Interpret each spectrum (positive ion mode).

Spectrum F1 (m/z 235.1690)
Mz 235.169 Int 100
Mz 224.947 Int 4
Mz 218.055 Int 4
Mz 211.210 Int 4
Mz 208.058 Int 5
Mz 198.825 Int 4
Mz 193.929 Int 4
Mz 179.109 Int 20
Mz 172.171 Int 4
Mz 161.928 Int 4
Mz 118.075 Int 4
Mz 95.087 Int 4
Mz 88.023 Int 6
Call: Ion formula C15H23O2+; adduct and structure open. This scan alone may not settle the call. Retention time: 29 s.

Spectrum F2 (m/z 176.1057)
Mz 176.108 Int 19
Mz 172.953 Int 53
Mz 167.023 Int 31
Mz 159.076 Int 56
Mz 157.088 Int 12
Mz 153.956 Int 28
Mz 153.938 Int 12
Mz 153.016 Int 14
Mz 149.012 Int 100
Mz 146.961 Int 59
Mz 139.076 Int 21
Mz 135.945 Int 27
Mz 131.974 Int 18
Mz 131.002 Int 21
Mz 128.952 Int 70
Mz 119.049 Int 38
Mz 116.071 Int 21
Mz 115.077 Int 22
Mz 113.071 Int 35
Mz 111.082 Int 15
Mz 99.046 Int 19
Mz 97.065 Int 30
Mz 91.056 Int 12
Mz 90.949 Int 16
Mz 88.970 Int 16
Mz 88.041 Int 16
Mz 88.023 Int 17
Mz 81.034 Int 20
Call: Small ions: 97.065 C6H9O+, 81.034 C5H5O+. Retention time: 31 s.

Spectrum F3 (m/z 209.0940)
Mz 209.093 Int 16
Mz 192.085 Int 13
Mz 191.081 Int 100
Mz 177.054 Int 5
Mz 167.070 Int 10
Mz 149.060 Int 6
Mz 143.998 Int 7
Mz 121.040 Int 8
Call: Reads as calcium adduct ion (CaC7H18N2ONa+). Retention time: 33 s.

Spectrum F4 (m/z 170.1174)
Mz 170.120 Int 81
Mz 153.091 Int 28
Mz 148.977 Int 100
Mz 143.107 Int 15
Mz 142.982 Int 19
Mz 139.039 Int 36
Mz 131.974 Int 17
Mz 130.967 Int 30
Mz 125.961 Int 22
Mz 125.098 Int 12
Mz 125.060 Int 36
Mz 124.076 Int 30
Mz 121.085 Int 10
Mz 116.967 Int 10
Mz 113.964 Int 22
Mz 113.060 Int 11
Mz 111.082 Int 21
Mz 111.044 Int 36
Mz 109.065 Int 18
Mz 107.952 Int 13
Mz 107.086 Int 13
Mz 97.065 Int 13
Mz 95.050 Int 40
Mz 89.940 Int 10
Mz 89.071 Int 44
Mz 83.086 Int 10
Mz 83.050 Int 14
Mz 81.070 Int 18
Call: Precursor loses NH3 to 153.091, C2H7N to 125.060, C2H6O to 124.076, C3H9N to 111.044. Small ions: 143.107 C8H15O2+, 125.060 C7H9O2+, 124.076 C7H10NO+, 113.060 C6H9O2+, 111.044 C6H7O2+, 109.065 C7H9O+, 107.086 C8H11+, 97.065 C6H9O+, 95.050 C6H7O+, 83.086 C6H11+, 83.050 C5H7O+, 81.070 C6H9+. Retention time: 33 s.

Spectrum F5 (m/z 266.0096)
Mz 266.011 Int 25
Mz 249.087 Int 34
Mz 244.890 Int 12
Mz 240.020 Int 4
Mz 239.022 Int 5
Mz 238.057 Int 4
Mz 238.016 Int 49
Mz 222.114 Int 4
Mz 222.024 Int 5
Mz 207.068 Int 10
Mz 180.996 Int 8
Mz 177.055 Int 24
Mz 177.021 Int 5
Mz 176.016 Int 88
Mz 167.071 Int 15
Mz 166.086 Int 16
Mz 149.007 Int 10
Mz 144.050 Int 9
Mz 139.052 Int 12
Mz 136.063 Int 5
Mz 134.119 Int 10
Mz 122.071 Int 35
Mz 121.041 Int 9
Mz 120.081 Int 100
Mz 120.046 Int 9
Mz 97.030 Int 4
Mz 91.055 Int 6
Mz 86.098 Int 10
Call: Precursor loses CO to 238.016. Retention time: 37 s.

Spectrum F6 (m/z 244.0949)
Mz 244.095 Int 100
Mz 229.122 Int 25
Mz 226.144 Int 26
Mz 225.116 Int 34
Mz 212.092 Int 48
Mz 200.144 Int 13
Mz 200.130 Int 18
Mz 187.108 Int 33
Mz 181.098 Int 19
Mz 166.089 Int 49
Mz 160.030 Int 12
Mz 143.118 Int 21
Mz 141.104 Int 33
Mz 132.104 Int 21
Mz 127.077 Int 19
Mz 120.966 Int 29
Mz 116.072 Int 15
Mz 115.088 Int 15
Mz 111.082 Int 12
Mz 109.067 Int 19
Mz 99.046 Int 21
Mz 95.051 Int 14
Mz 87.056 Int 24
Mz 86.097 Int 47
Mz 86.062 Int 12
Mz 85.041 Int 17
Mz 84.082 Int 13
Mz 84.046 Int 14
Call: Small ions: 87.056 C3H7N2O+, 86.097 C5H12N+. Possible markers: 86.097 (leucine or isoleucine immonium). Retention time: 36 s.

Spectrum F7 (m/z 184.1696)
Mz 184.170 Int 20 precursor
Mz 143.118 Int 8
Mz 141.055 Int 5
Mz 126.091 Int 47 C7H12NO+ (C4H10 lost)
Mz 125.107 Int 13
Mz 117.980 Int 8
Mz 103.095 Int 7
Mz 102.092 Int 100 C5H12NO+ (C6H10 lost)
Mz 98.060 Int 7 C5H8NO+ (C6H14 lost)
Call: Likely formula C11H21NO ([M+H]+, ion C11H22NO+). Retention time: 39 s.

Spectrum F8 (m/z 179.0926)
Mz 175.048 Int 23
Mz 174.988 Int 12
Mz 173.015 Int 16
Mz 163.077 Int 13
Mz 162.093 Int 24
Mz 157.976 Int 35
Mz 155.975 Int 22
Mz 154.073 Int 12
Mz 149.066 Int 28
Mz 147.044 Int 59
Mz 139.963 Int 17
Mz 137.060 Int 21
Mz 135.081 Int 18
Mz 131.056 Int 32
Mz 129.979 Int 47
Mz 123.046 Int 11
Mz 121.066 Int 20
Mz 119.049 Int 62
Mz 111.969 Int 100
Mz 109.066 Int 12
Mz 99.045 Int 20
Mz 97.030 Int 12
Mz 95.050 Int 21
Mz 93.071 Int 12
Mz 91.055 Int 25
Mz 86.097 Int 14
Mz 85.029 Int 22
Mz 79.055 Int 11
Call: Best ion formula, uncertain: C8H11N4O+. This scan alone may not settle the call. Much of the strong signal is not assigned to this ion. Retention time: 31 s.

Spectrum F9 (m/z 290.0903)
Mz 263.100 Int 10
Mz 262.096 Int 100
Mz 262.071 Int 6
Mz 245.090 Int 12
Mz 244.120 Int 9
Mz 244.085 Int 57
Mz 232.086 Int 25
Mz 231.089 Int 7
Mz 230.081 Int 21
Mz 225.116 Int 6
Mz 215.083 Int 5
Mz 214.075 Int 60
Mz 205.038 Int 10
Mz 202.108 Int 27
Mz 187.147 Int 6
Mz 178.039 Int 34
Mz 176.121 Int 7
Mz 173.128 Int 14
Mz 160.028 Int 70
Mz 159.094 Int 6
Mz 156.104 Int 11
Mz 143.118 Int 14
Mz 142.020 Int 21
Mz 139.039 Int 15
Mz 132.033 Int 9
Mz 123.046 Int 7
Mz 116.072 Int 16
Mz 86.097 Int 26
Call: Reads as metal adduct ion. Retention time: 35 s.

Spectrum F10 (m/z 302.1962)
Mz 302.196 Int 100 precursor
Mz 276.073 Int 7
Mz 258.063 Int 10
Mz 228.056 Int 11
Mz 203.114 Int 5
Mz 203.053 Int 7
Mz 202.107 Int 42 C9H16NO4+
Mz 201.124 Int 7
Mz 187.146 Int 4
Mz 185.131 Int 6
Mz 181.052 Int 5
Mz 162.076 Int 13 C6H12NO4+
Mz 157.134 Int 14
Mz 151.039 Int 25 C8H7O3+
Mz 147.046 Int 4
Mz 145.050 Int 8 C6H9O4+
Mz 143.120 Int 6
Mz 141.055 Int 4 C7H9O3+
Mz 139.040 Int 4
Mz 123.117 Int 17 C9H15+
Mz 123.044 Int 10 C7H7O2+
Mz 120.082 Int 4 C8H10N+
Mz 116.071 Int 12 C5H10NO2+
Mz 102.092 Int 55 C5H12NO+
Mz 86.097 Int 27 C5H12N+
Mz 85.030 Int 5
Mz 84.082 Int 6
Mz 81.071 Int 5
Call: Best ion formula, uncertain: C15H28NO5+. Retention time: 36 s.
Structure candidates for C15H27NO5 [M+H]+, most likely first: CC1(C)CC(O)CC(C)(C)N1CCOC(=O)CCC(=O)O: 0.41; CC1(C)CC(OC(=O)CCC(=O)O)CC(C)(C)N1CCO: 0.08; none of these: 0.51

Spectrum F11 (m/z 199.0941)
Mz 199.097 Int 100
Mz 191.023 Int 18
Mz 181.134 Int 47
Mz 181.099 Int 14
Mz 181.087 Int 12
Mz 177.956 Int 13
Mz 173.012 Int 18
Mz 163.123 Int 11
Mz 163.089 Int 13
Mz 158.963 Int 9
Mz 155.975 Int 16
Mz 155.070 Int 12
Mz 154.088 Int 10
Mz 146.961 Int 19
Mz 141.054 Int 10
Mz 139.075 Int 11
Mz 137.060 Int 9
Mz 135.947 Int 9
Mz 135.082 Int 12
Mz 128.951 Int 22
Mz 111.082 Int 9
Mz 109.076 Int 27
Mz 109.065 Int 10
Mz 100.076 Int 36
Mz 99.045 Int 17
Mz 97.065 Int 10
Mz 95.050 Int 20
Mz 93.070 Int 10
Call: Small ions: 109.076 C6H9N2+. Retention time: 33 s.

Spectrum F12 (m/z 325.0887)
Mz 325.089 Int 100 precursor
Mz 194.095 Int 9
Mz 194.059 Int 4
Mz 193.080 Int 20
Mz 192.077 Int 87
Mz 184.073 Int 11 C9H12O4+•
Mz 182.081 Int 5
Mz 176.082 Int 4
Mz 166.087 Int 5
Mz 150.068 Int 5
Mz 136.076 Int 7
Mz 120.081 Int 7
Mz 104.107 Int 8
Mz 85.029 Int 5 C4H5O2+
Call: Best ion formula, uncertain: C13H18NaO8+. This scan alone may not settle the call. Retention time: 34 s.

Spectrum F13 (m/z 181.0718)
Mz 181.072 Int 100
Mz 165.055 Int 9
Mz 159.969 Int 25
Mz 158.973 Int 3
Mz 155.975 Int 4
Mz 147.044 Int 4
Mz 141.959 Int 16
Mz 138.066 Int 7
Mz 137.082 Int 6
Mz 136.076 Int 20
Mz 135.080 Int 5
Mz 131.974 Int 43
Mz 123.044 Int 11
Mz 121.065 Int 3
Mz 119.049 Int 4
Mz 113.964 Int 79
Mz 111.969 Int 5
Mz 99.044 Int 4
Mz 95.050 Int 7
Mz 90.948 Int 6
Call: Best ion formula, uncertain: C7H9N4O2+. Much of the strong signal is not assigned to this ion. Retention time: 37 s.

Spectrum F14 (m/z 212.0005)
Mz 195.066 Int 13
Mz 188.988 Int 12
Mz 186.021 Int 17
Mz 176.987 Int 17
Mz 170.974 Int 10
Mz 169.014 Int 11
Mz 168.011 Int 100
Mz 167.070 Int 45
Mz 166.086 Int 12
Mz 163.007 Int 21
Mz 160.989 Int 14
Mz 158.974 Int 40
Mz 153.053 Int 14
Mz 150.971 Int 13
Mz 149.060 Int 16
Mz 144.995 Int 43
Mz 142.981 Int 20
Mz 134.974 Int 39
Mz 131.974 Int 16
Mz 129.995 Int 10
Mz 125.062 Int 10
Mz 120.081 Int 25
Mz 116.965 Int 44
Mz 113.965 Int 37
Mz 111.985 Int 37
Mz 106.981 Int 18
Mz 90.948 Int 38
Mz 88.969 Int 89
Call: Reads as iron adduct ion (FeC7H10NO3+). Retention time: 34 s.

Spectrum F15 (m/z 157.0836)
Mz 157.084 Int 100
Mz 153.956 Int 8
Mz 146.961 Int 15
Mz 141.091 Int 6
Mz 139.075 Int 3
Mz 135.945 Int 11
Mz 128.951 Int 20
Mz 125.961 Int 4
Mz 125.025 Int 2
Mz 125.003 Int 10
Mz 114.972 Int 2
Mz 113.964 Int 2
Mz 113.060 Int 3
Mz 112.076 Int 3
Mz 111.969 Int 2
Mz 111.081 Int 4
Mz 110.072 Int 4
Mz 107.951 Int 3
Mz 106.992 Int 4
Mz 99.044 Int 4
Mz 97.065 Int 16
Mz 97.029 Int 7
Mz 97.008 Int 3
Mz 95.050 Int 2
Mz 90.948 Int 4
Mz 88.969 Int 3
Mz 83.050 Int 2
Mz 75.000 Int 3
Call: Best ion formula, uncertain: C6H14NaO3+. The call may need more than this one scan. Retention time: 38 s.

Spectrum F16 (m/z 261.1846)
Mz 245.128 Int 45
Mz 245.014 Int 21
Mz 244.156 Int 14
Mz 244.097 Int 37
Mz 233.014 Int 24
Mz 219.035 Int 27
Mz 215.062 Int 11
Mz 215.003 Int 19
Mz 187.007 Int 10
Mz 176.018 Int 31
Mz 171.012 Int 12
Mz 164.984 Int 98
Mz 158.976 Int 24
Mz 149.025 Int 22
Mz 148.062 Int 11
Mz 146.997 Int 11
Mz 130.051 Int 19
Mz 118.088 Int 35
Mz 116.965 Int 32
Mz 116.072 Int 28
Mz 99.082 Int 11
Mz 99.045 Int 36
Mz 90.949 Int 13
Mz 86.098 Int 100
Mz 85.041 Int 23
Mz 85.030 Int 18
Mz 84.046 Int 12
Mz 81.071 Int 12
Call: Unknown. Retention time: 31 s.

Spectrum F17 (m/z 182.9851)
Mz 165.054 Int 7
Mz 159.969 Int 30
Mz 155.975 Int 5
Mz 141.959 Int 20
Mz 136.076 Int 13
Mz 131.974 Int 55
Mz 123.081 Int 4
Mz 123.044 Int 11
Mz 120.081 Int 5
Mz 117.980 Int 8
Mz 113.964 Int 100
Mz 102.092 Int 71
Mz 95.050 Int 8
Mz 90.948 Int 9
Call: Reads as iron adduct ion (FeC5H7N2O2+). Retention time: 34 s.

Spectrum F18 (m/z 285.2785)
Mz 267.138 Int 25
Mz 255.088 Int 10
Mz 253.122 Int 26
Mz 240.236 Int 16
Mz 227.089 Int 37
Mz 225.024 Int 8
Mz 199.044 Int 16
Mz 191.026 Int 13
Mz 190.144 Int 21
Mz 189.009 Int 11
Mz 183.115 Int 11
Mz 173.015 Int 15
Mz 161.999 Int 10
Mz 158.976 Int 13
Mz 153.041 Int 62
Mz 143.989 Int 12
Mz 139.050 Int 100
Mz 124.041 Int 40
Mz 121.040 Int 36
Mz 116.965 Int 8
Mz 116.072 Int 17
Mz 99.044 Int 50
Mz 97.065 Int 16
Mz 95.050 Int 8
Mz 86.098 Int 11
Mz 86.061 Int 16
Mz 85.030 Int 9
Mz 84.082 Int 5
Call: Reads as inorganic or metal-containing ion. This scan alone may not settle the call. Retention time: 31 s.

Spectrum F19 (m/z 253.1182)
Mz 253.118 Int 100 precursor
Mz 237.078 Int 2
Mz 236.074 Int 5
Mz 235.111 Int 4
Mz 235.071 Int 41
Mz 235.049 Int 2
Mz 229.991 Int 3
Mz 217.064 Int 4
Mz 186.001 Int 3
Mz 182.084 Int 4
Mz 177.068 Int 2
Mz 168.011 Int 5
Mz 165.054 Int 3 C9H9O3+ (C3H8N2O lost)
Mz 140.054 Int 4
Mz 139.050 Int 49 C6H7N2O2+
Mz 136.077 Int 2
Mz 131.974 Int 2
Mz 121.040 Int 9 C6H5N2O+
Mz 120.081 Int 14 C8H10N+
Mz 113.965 Int 4
Mz 97.066 Int 12
Mz 87.045 Int 2
Call: Likely formula C12H16N2O4 ([M+H]+, ion C12H17N2O4+). This scan alone may not settle the call. Retention time: 34 s.

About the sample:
Organism or sample type: Homo sapiens
MS platform: Q Exactive
Preparation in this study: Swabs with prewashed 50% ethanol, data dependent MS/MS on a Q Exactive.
Material: skin or object surface swab
Extract: 50% ethanol swab
Title: MS Group 4 Person 4.1 through 4.4
